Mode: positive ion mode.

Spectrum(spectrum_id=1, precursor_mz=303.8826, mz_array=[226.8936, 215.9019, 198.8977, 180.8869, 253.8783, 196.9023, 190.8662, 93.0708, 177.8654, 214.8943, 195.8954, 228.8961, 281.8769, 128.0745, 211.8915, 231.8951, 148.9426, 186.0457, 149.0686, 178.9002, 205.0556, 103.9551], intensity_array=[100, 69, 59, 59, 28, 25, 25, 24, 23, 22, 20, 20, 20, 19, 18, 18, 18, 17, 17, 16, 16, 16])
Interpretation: Reads as inorganic or metal-containing ion. Eluted at 9.3 min.

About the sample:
Species: Mus musculus
Mass spectrometer: maXis
Sample: health: uninfected control; material: heart tissue
Dataset: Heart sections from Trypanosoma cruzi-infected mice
